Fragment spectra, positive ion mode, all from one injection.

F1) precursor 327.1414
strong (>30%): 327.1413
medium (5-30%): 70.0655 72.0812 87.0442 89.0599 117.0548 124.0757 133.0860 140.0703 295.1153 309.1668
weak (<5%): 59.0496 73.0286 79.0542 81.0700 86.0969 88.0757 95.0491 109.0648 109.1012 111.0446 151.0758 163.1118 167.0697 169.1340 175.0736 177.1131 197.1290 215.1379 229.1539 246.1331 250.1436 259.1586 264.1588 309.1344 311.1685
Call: Candidate ion formulas, none certain: C11H23N2O9+, score 0.15. Mass differences fit CH4O to 295.1153. Low-mass fragments fit 169.1340 C9H17N2O+, 117.0548 C5H9O3+, 111.0446 C6H7O2+, 109.1012 C8H13+, 89.0599 C4H9O2+, 88.0757 C4H10NO+, 87.0442 C4H7O2+, 86.0969 C5H12N+, 81.0700 C6H9+, 79.0542 C6H7+, 73.0286 C3H5O2+, 72.0812 C4H10N+, 70.0655 C4H8N+, 59.0496 C3H7O+. Possible markers: 89.0599 (polyethylene glycol unit), 70.0655 (proline immonium). Observed at 1.8 min.

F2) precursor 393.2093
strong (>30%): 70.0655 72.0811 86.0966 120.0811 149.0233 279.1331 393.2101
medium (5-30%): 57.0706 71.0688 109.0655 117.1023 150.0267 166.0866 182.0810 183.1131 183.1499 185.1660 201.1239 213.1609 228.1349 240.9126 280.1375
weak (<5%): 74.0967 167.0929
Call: Low-mass fragments fit 120.0811 C8H10N+, 117.1023 C5H13N2O+, 109.0655 C7H9O+, 86.0966 C5H12N+, 72.0811 C4H10N+, 70.0655 C4H8N+, 57.0706 C4H9+. Possible markers: 120.0811 (phenylalanine immonium), 86.0966 (leucine or isoleucine immonium), 70.0655 (proline immonium). Observed at 1.8 min.

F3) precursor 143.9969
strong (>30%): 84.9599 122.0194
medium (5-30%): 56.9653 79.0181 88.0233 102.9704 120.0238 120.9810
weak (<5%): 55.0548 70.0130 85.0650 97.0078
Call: Reads as inorganic or metal-containing ion. A better scan would help confirm this. Observed at 1.8 min.

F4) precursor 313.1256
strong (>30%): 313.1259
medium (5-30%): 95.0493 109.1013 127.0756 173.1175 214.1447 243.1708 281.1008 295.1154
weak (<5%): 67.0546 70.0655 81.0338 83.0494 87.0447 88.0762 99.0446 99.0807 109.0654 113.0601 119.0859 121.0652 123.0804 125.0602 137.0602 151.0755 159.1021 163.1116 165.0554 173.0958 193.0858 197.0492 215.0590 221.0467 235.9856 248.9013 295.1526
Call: Mass differences fit H2O to 295.1154, CH4O to 281.1008. Low-mass fragments fit 159.1021 C8H15O3+, 125.0602 C7H9O2+, 121.0652 C8H9O+, 119.0859 C9H11+, 113.0601 C6H9O2+, 109.1013 C8H13+, 109.0654 C7H9O+, 99.0446 C5H7O2+, 88.0762 C4H10NO+, 87.0447 C4H7O2+, 81.0338 C5H5O+, 70.0655 C4H8N+, 67.0546 C5H7+. Observed at 1.8 min.

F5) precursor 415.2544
strong (>30%): 89.0598 [C4H9O2+ from *CCOCCO] 133.0861 [C6H13O3+ from *CCOCCOCCO] 216.1235
medium (5-30%): 72.0811 86.0965 87.0442 [C4H7O2+] 123.1170 [C9H15+] 159.0655 [C7H11O4+] 177.1126 [C8H17O4+ from *CCOCCOCCOCCO] 202.1077
Call: Likely Nonaethylene glycol, OCCOCCOCCOCCOCCOCCOCCOCCOCCO (C18H38O10, [M+H]+). Class: Organooxygen compounds. Observed at 1.9 min.
Chance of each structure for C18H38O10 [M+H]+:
  86% Nonaethylene glycol, OCCOCCOCCOCCOCCOCCOCCOCCOCCO
  14% none of these

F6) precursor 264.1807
strong (>30%): 58.0657 [C3H8N+] 137.0600 [C8H9O2+] 169.0865 [C9H13O3+ (loss of C3H13NO2)]
medium (5-30%): 79.0548 [C6H7+] 81.0704 [C6H9+] 87.0445 [C4H7O2+] 91.0547 [C7H7+] 102.0914 [C5H12NO+] 107.0495 [C7H7O+] 109.0653 [C7H9O+] 135.0807 [C9H11O+] 214.1449 [C11H20NO3+ (loss of CH6O2)] 246.1865
weak (<5%): 81.0339 [C5H5O+] 83.0496 [C5H7O+] 93.0701 [C7H9+] 95.0496 [C6H7O+] 111.0446 [C6H7O2+] 121.0657 [C8H9O+] 131.0861 [C10H11+] 133.0655 [C9H9O+] 240.9094
Call: Best ion formula, uncertain: C12H26NO5+. Observed at 1.9 min.

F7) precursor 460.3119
strong (>30%): 89.0599 [C4H9O2+] 133.0861 [C6H13O3+] 415.2545 [C18H39O10+ (loss of C2H7N)]
medium (5-30%): 86.0964 87.0442 [C4H7O2+] 177.1123 [C8H17O4+] 460.3112 [C20H46NO10+ precursor]
weak (<5%): 221.1386 [C10H21O5+] 283.1750 [C12H27O7+]
Call: [M+NH4]+ of C20H42O10; best candidate, uncertain: PEG-10EO, CCOCCOCCOCCOCCOCCOCCOCCOCCOCCO. Class: Organooxygen compounds. Observed at 1.9 min.
Chance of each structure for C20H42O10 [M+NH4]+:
  55% PEG-10EO, CCOCCOCCOCCOCCOCCOCCOCCOCCOCCO
  45% none of these

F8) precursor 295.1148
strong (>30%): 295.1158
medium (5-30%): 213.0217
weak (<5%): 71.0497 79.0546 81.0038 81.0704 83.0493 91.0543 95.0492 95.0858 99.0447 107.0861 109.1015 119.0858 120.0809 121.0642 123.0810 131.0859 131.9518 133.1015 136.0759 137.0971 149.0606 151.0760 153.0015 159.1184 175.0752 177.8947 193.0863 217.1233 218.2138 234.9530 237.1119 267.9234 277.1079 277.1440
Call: Low-mass fragments fit 137.0971 C9H13O+, 133.1015 C10H13+, 131.0859 C10H11+, 123.0810 C8H11O+, 120.0809 C8H10N+, 119.0858 C9H11+, 109.1015 C8H13+, 107.0861 C8H11+, 99.0447 C5H7O2+, 95.0858 C7H11+, 91.0543 C7H7+, 81.0704 C6H9+, 79.0546 C6H7+, 71.0497 C4H7O+. Observed at 1.8 min.

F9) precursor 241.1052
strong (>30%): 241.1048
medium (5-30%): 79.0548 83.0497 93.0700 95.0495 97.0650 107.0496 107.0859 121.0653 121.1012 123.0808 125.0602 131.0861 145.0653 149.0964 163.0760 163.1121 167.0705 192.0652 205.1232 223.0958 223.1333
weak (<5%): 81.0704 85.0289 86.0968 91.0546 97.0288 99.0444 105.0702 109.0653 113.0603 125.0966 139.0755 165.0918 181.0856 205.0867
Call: Mass differences fit H2O to 223.0958, C2H4O2 to 181.0856. Low-mass fragments fit 131.0861 C10H11+, 125.0966 C8H13O+, 121.1012 C9H13+, 113.0603 C6H9O2+, 105.0702 C8H9+, 99.0444 C5H7O2+, 93.0700 C7H9+, 91.0546 C7H7+, 86.0968 C5H12N+, 85.0289 C4H5O2+, 83.0497 C5H7O+, 81.0704 C6H9+, 79.0548 C6H7+. Observed at 1.9 min.

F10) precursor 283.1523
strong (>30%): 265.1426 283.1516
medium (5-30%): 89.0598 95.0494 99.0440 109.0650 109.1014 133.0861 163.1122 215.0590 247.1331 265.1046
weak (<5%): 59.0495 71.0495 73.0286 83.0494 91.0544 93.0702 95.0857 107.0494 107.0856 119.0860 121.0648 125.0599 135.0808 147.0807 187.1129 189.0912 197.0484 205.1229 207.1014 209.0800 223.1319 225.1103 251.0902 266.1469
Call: Mass differences fit H2O to 265.1426, C2H4O2 to 223.1319. Low-mass fragments fit 119.0860 C9H11+, 109.1014 C8H13+, 107.0856 C8H11+, 95.0857 C7H11+, 93.0702 C7H9+, 91.0544 C7H7+, 89.0598 C4H9O2+, 83.0494 C5H7O+, 73.0286 C3H5O2+, 71.0495 C4H7O+, 59.0495 C3H7O+. Possible markers: 89.0598 (polyethylene glycol unit). Observed at 1.9 min.

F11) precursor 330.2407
strong (>30%): 72.0811 [C4H10N+] 86.0966 [C5H12N+] 185.1650 [C10H21N2O+] 213.1597 [C11H21N2O2+]
medium (5-30%): 118.0864 [C5H12NO2+] 217.1555 [C10H21N2O3+] 231.1704 [C11H23N2O3+ (loss of C5H9NO)]
Call: Ion C16H32N3O4+, likely [M+H]+ of C16H31N3O4; structure open. Observed at 1.8 min.
Chance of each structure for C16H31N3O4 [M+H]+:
  11% Leu-Val-Val, CC(C)CC(N)C(=O)NC(C(=O)NC(C(=O)O)C(C)C)C(C)C
  5% Ile-Val-Val, CCC(C)C(N)C(=O)NC(C(=O)NC(C(=O)O)C(C)C)C(C)C
  5% Val-Ile-Val, CCC(C)C(NC(=O)C(N)C(C)C)C(=O)NC(C(=O)O)C(C)C
  3% Val-Leu-Val, CC(C)CC(NC(=O)C(N)C(C)C)C(=O)NC(C(=O)O)C(C)C
  76% none of these

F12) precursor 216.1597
strong (>30%): 81.0700 [C6H9+] 95.0856 [C7H11+] 123.0804 [C8H11O+ (loss of C3H11NO2)] 124.0759 139.0756 [C8H11O2+ (loss of C3H11NO)] 154.1229 [C9H16NO+ (loss of C2H6O2)] 156.1020 [C8H14NO2+ (loss of C3H8O)]
medium (5-30%): 56.0500 [C3H6N+] 57.0341 [C3H5O+] 62.0605 [C2H8NO+] 67.0547 [C5H7+] 79.0546 [C6H7+] 86.0965 [C5H12N+] 93.0699 [C7H9+] 95.0494 [C6H7O+] 96.0811 [C6H10N+] 97.0645 [C6H9O+] 99.0442 [C5H7O2+] 101.0598 [C5H9O2+] 102.0552 [C4H8NO2+] 107.0494 [C7H7O+] 109.1014 [C8H13+] 111.0442 [C6H7O2+] 111.0806 [C7H11O+] 113.0596 [C6H9O2+] 119.0858 [C9H11+ (loss of C2H11NO3)] 130.0655 137.0962 [C9H13O+ (loss of C2H9NO2)] 138.0914 [C8H12NO+ (loss of C3H10O2)] 141.0548 155.0703 155.1257 172.1329 [C9H18NO2+ (loss of C2H4O)] 173.0811 198.1491 [C11H20NO2+ (loss of H2O)] 199.0866
Call: Composition C11H22NO3+; not identified further. Observed at 1.9 min.

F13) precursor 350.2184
strong (>30%): 71.0494 [C4H7O+] 81.0338 [C5H5O+] 86.0965 [C5H12N+] 99.0443 [C5H7O2+] 120.0809 [C8H10N+] 135.0807 [C9H11O+] 137.0599 [C8H9O2+] 163.0741
medium (5-30%): 72.0811 [C4H10N+] 93.0702 [C7H9+] 95.0497 [C6H7O+] 107.0859 [C8H11+] 109.0648 [C7H9O+] 109.1013 [C8H13+] 111.0441 [C6H7O2+] 116.0706 [C5H10NO2+] 129.0545 [C6H9O3+] 133.1013 [C10H13+] 137.0455 [C4H9O5+] 151.0758 [C9H11O2+] 157.1017 [C12H13+] 169.0858 [C9H13O3+] 187.0753 [C12H11O2+] 255.1226 [C13H19O5+ (loss of C3H13NO2)] 289.1571
Call: Best ion formula, uncertain: C16H32NO7+. This ion alone may not settle the call. Observed at 1.8 min.

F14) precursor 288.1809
strong (>30%): 130.0654 229.1341 288.1817 [C14H26NO5+ precursor]
medium (5-30%): 71.0495 [C4H7O+] 72.0812 86.0966 88.0395 99.0443 [C5H7O2+] 114.1027 115.0865 137.0602 [C8H9O2+] 149.0968 [C10H13O+] 207.1386 [C13H19O2+ (loss of CH7NO3)] 228.1494 271.1544 [C14H23O5+ (loss of NH3)]
weak (<5%): 62.0604 79.0545 [C6H7+] 84.9598 87.0441 [C4H7O2+] 90.9768 91.0542 [C7H7+] 95.0854 [C7H11+] 105.0702 [C8H9+] 111.0445 [C6H7O2+] 115.0393 [C5H7O3+] 125.0596 [C7H9O2+] 135.0803 [C9H11O+] 140.0822 151.0753 [C9H11O2+] 174.0878 175.0764 [C11H11O2+] 179.0700 229.1548 230.1369 235.0974 242.1760 [C13H24NO3+ (loss of CH2O2)]
Call: Composition C14H26NO5+; not identified further. A better scan would help confirm this. Observed at 1.8 min.

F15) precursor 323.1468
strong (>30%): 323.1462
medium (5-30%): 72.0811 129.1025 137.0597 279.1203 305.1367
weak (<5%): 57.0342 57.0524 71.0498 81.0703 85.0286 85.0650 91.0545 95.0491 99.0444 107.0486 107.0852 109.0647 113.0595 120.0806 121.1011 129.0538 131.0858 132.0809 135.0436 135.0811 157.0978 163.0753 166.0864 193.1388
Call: Mass differences fit H2O to 305.1367. Low-mass fragments fit 135.0811 C9H11O+, 132.0809 C9H10N+, 131.0858 C10H11+, 121.1011 C9H13+, 120.0806 C8H10N+, 107.0852 C8H11+, 99.0444 C5H7O2+, 91.0545 C7H7+, 85.0286 C4H5O2+, 81.0703 C6H9+, 72.0811 C4H10N+, 71.0498 C4H7O+, 57.0342 C3H5O+. Possible markers: 120.0806 (phenylalanine immonium). Observed at 1.8 min.

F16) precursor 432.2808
strong (>30%): 89.0598 [C4H9O2+ from *CCOCCO] 133.0861 [C6H13O3+ from *CCOCCOCCO]
medium (5-30%): 177.1123 [C8H17O4+ from *CCOCCOCCOCCO] 415.2544 [C18H39O10+ (loss of NH3)]
weak (<5%): 87.0442 [C4H7O2+]
Call: Likely Nonaethylene glycol, OCCOCCOCCOCCOCCOCCOCCOCCOCCO (C18H38O10, [M+NH4]+). Class: Organooxygen compounds. Observed at 1.9 min.
Chance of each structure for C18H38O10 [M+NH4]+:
  88% Nonaethylene glycol, OCCOCCOCCOCCOCCOCCOCCOCCOCCO
  12% none of these

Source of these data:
Source given for the study: environmental samples
Acquired on: Q Exactive
Preparation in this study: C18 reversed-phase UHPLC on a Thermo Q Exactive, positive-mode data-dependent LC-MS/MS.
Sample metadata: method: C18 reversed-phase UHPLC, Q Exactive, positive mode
Title: EMP 500 Metabolomics
